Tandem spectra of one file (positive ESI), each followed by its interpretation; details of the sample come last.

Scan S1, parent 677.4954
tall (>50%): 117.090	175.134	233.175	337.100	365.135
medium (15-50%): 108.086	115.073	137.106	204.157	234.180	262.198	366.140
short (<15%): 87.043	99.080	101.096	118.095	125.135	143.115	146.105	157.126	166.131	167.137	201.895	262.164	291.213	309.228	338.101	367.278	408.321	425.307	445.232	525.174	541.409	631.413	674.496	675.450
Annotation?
Ion formula probably C40H69O8+. A better scan would help confirm this. Retention time: 481 s.

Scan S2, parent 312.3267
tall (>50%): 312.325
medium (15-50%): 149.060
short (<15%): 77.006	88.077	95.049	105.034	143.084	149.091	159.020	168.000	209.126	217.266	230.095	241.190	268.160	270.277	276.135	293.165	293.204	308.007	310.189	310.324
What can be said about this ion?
Composition C20H42NO+; not identified further. A better scan would help confirm this. Retention time: 480 s.

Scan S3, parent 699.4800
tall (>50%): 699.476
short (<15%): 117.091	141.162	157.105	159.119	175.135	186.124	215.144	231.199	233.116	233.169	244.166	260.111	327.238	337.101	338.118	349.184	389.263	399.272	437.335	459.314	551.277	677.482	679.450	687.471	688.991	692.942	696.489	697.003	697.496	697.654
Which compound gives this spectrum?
Ion formula probably C40H68NaO8+. This ion alone may not settle the call. Retention time: 479 s.

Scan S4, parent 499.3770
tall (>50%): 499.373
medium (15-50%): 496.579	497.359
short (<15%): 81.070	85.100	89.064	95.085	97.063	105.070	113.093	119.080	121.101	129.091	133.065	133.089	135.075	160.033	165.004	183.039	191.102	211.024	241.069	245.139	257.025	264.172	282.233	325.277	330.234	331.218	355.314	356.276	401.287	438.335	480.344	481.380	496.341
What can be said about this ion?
Small ions: 121.101 C9H13+, 105.070 C8H9+, 81.070 C6H9+. Formula: undetermined. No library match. Retention time: 473 s.

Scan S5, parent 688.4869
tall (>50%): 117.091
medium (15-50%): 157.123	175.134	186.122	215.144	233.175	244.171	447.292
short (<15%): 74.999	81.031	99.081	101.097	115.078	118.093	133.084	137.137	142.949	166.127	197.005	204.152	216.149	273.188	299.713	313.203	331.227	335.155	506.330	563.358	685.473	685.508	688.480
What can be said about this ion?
Small ions: 117.091 C6H13O2+, 101.097 C6H13O+, 99.081 C6H11O+. Formula: undetermined. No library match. Retention time: 480 s.

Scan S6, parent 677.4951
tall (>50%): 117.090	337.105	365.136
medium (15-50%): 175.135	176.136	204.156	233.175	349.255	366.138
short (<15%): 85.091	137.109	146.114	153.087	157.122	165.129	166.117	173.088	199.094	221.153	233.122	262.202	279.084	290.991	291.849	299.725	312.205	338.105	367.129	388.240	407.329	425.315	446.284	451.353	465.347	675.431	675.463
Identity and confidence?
Ion formula probably C40H69O8+. A better scan would help confirm this. Retention time: 480 s.

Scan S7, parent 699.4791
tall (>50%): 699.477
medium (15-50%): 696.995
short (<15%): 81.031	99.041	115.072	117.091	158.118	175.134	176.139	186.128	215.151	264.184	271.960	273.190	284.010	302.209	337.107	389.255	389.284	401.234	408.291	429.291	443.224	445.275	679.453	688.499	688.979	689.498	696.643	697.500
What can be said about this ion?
Ion formula probably C40H68NaO8+. This ion alone may not settle the call. Retention time: 480 s.

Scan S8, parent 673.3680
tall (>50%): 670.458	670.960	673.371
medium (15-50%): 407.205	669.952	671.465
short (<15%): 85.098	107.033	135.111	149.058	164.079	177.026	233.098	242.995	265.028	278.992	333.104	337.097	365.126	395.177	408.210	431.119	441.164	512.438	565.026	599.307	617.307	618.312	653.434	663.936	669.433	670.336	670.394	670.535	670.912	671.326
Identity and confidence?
Neutral losses: C4H8 to 617.307. Ion formula probably C39H54NaO8+. This ion alone may not settle the call. Much of the strong signal is not assigned to this ion. Retention time: 475 s.

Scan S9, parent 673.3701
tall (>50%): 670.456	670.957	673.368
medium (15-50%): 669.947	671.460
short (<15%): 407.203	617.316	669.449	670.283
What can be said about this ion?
Ion formula probably C39H54NaO8+. This ion alone may not settle the call. Much of the strong signal is not assigned to this ion. Retention time: 474 s.

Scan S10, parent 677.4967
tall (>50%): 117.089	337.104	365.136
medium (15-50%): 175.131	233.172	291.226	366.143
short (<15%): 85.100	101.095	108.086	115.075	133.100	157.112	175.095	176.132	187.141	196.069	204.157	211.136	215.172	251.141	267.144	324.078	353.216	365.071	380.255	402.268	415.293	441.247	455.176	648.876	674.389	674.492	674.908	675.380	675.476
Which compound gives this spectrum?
Ion formula probably C40H69O8+. A better scan would help confirm this. Retention time: 479 s.

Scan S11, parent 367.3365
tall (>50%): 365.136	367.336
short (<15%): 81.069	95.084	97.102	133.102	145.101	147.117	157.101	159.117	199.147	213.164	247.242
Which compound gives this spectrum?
Composition C27H43+; not identified further. A better scan would help confirm this. Much of the strong signal is not assigned to this ion. Retention time: 472 s.

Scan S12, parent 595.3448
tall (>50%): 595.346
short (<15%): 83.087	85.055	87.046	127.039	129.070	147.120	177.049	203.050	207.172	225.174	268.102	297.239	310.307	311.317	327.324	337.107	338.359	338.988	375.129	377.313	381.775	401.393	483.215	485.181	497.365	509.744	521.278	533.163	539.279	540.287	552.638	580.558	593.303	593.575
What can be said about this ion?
Ion formula probably C30H52NaO10+. This ion alone may not settle the call. Retention time: 473 s.

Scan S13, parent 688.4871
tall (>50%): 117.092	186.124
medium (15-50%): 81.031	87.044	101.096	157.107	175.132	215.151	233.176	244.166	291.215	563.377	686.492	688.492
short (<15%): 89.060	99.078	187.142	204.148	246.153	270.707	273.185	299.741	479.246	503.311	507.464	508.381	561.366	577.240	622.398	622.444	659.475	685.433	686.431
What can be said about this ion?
Small ions: 157.107 C6H13N4O+, 101.096 C6H13O+, 87.044 C4H7O2+. Formula: undetermined. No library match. Retention time: 479 s.

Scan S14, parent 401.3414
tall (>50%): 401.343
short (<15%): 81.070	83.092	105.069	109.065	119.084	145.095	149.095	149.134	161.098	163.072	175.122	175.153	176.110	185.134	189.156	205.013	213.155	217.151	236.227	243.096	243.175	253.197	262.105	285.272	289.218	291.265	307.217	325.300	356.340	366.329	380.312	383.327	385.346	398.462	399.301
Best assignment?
Ion formula probably C27H45O2+. Retention time: 482 s.

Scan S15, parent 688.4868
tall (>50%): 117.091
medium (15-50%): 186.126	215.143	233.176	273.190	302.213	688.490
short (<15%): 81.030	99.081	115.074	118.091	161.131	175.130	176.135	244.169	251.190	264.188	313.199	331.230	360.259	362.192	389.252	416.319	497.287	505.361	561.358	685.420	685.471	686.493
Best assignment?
Small ions: 117.091 C6H13O2+, 99.081 C6H11O+. Formula: undetermined. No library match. Retention time: 479 s.

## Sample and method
Sample origin: Homo sapiens
Mass spectrometer: maXis
Sample: material: feces
Study: Danone fermentation study
